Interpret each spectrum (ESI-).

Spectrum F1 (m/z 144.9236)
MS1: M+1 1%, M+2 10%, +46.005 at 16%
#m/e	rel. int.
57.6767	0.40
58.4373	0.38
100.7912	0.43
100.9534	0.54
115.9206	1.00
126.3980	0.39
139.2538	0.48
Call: Likely inorganic or metal-containing ion. A better scan would help confirm this. Retention time: 1.0 min. Collision energy 57.

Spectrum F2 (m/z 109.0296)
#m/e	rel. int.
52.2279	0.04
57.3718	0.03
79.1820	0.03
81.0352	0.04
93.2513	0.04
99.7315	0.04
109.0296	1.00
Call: Composition C6H5O2-; not identified further. A better scan would help confirm this. Retention time: 1.0 min. Collision energy 57.

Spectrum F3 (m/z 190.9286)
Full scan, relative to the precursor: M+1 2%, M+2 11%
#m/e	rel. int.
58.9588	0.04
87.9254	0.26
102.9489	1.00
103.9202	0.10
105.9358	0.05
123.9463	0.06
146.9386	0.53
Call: Likely inorganic or metal-containing ion. Retention time: 1.1 min. Collision energy 57.

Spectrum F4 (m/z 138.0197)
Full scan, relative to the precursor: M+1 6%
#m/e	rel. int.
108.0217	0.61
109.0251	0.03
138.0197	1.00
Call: C6H4NO3-; most likely C6H5NO3 as [M-H]-. No structure assigned. Retention time: 1.1 min. Collision energy 57.

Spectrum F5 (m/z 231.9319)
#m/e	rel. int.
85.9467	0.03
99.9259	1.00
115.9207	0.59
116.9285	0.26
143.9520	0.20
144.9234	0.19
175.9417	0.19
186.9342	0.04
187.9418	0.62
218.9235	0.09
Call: Likely inorganic or metal-containing ion. Retention time: 1.1 min. Collision energy 57.

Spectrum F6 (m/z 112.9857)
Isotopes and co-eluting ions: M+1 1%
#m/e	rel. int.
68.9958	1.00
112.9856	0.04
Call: Likely Trifluoroacetic acid, O=C(O)C(F)(F)F (C2HF3O2, [M-H]-). Likely class: Carboxylic acids and derivatives. A better scan would help confirm this. Retention time: 1.1 min. Collision energy 57.
Chance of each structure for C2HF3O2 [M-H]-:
- Trifluoroacetic acid, O=C(O)C(F)(F)F 72%
- something else 28%
Assigned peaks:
- m/z 68.9958 CF3- (CO2 lost)
- m/z 112.9856 precursor

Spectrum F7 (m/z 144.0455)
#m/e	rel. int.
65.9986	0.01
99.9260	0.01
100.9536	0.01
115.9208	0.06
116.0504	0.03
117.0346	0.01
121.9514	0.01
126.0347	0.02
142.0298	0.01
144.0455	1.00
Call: C9H6NO-; most likely C9H7NO as [M-H]-. No structure assigned. The spectrum may be mixed. Retention time: 1.1 min. Collision energy 57.

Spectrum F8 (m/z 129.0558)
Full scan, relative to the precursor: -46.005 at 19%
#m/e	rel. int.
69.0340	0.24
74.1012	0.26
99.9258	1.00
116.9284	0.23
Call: Composition C6H9O3-; not identified further. Some main peaks are unassigned, so the spectrum may be mixed. Retention time: 1.1 min. Collision energy 57.

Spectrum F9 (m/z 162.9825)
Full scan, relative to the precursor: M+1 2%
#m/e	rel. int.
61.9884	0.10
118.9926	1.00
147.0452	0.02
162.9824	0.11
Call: Likely PFPrA, O=C(O)C(F)(F)C(F)(F)F (C3HF5O2, [M-H]-). Retention time: 1.1 min. Collision energy 57.
Chance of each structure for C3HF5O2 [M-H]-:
- PFPrA, O=C(O)C(F)(F)C(F)(F)F 85%
- something else 15%
Assigned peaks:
- m/z 118.9926 C2F5- (CO2 lost)
- m/z 162.9824 precursor

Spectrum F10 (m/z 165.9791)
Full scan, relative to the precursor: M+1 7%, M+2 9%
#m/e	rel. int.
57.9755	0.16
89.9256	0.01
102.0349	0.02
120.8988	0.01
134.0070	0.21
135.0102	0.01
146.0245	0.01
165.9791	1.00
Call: Likely 2-Mercaptobenzothiazole, Sc1nc2ccccc2s1 (C7H5NS2, [M-H]-). Likely class: Benzothiazoles. Retention time: 1.1 min. Collision energy 57.
Chance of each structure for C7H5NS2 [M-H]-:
- 2-Mercaptobenzothiazole, Sc1nc2ccccc2s1 76%
- 1,2-benzodithiol-3-imine, N=c1ssc2ccccc12 6%
- something else 18%
Assigned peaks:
- m/z 57.9755 CNS-
- m/z 102.0349 C7H4N- (S2 lost)
- m/z 134.0070 C7H4NS- (S lost)
- m/z 165.9791 precursor

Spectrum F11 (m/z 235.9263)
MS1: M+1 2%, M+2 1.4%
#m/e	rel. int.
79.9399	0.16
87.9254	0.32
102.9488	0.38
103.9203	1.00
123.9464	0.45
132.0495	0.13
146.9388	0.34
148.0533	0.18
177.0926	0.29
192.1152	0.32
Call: Likely inorganic or metal-containing ion. Retention time: 1.1 min. Collision energy 57.

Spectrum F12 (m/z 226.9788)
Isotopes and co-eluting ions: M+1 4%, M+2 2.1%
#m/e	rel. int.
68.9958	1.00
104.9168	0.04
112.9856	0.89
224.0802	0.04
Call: Composition C4HF6O4-; not identified further. A better scan would help confirm this. Retention time: 1.1 min. Collision energy 57.
Assigned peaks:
- m/z 68.9958 CF3-
- m/z 112.9856 C2F3O2-

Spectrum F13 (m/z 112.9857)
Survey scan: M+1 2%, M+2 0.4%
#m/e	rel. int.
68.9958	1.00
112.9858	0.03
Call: Likely Trifluoroacetic acid, O=C(O)C(F)(F)F (C2HF3O2, [M-H]-). Likely class: Carboxylic acids and derivatives. A better scan would help confirm this. Retention time: 1.1 min. Collision energy 57.
Chance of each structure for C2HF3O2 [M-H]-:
- Trifluoroacetic acid, O=C(O)C(F)(F)F 72%
- something else 28%
Assigned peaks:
- m/z 68.9958 CF3- (CO2 lost)
- m/z 112.9858 precursor

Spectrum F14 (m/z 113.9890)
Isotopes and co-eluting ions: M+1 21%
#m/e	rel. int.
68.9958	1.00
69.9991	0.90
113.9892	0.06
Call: Likely Trifluoroacetic acid, O=C(O)C(F)(F)F (C2HF3O2, [M-H]-). Likely class: Carboxylic acids and derivatives. The selected precursor is its M+1 isotope peak. Retention time: 1.1 min. Collision energy 57.

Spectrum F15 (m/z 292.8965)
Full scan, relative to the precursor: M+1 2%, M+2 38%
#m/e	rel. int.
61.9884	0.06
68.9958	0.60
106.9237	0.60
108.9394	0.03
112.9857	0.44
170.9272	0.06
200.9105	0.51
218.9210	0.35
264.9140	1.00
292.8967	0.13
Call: Likely inorganic or metal-containing ion. Retention time: 1.2 min. Collision energy 57.

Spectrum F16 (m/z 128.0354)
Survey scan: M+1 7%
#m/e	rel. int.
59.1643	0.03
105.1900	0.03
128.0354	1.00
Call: Composition C5H6NO3-; not identified further. A better scan would help confirm this. Retention time: 1.2 min. Collision energy 57.

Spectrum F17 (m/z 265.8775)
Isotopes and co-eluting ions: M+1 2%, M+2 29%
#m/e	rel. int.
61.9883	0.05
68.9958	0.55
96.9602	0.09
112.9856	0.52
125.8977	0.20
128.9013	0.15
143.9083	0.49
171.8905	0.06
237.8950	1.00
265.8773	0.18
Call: Likely inorganic or metal-containing ion. Retention time: 1.2 min. Collision energy 57.

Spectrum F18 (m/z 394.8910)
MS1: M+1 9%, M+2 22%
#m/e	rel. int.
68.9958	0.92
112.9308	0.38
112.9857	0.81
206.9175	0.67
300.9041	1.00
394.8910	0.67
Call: Likely inorganic or metal-containing ion. Retention time: 1.2 min. Collision energy 57.

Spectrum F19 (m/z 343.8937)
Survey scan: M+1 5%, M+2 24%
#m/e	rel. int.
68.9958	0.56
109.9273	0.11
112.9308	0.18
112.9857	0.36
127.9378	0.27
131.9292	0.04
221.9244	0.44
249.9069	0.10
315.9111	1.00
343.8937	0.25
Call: Likely inorganic or metal-containing ion. Retention time: 1.2 min. Collision energy 57.

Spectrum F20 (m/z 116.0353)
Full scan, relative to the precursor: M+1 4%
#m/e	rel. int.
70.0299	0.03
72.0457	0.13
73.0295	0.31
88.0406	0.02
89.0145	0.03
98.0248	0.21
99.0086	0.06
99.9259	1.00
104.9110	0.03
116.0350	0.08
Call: Composition C4H6NO3-; not identified further. Some main peaks are unassigned, so the spectrum may be mixed. Retention time: 1.2 min. Collision energy 57.

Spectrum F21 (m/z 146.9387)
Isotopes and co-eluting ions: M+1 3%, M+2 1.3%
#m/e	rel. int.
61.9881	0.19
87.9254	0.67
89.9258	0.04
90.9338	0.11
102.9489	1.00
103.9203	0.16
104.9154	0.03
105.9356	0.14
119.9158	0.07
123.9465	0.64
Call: Likely inorganic or metal-containing ion. Retention time: 1.2 min. Collision energy 57.

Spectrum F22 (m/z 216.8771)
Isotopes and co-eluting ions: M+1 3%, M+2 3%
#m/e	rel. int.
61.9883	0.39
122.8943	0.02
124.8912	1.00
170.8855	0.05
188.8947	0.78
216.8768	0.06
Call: Likely inorganic or metal-containing ion. Retention time: 1.2 min. Collision energy 57.

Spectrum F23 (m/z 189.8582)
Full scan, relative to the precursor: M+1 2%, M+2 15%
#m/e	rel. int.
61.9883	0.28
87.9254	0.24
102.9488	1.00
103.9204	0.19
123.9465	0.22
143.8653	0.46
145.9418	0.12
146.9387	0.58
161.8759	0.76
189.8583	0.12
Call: Likely inorganic or metal-containing ion. Retention time: 1.2 min. Collision energy 57.

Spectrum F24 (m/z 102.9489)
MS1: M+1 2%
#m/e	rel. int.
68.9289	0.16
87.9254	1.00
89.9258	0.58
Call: Likely inorganic or metal-containing ion. A better scan would help confirm this. Retention time: 1.2 min. Collision energy 57.

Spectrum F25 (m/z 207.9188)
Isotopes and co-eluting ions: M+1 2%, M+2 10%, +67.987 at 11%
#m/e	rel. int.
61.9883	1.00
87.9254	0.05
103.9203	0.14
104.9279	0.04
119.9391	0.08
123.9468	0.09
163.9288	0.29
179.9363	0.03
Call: Likely inorganic or metal-containing ion. Retention time: 1.2 min. Collision energy 57.

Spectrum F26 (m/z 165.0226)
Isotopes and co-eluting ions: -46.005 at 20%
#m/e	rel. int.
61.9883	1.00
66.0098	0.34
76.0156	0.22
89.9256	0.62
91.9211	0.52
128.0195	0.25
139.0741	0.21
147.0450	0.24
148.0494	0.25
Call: Likely inorganic or metal-containing ion. A better scan would help confirm this. Retention time: 1.2 min. Collision energy 57.

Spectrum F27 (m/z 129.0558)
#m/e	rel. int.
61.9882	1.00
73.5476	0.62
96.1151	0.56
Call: Composition C6H9O3-; not identified further. A better scan would help confirm this. Some main peaks are unassigned, so the spectrum may be mixed. The spectrum may be mixed. Retention time: 1.2 min. Collision energy 57.

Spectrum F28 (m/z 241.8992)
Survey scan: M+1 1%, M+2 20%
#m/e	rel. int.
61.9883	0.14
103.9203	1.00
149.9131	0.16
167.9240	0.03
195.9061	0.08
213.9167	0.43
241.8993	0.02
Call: Likely inorganic or metal-containing ion. Retention time: 1.2 min. Collision energy 57.

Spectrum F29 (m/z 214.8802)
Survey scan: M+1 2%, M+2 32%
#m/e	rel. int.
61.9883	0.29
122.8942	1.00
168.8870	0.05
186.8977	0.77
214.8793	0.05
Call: Likely inorganic or metal-containing ion. Retention time: 1.2 min. Collision energy 57.

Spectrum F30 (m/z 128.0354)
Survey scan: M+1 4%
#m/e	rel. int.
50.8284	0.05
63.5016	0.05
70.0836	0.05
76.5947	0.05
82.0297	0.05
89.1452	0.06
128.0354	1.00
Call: Composition C5H6NO3-; not identified further. A better scan would help confirm this. Retention time: 1.3 min. Collision energy 57.

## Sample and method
Study organism: Eggerthella lenta
Acquired on: Thermo Q Exactive HF hybrid Orbitrap
This injection: strain: 2243; material: Bacterial culture supernatant; time: 56; sample: HR_2243_TP4i_1; chromatography: HILIC; ACQUITY UPLC BEH Amide (150 x 2.1mm,1.7um)
Title: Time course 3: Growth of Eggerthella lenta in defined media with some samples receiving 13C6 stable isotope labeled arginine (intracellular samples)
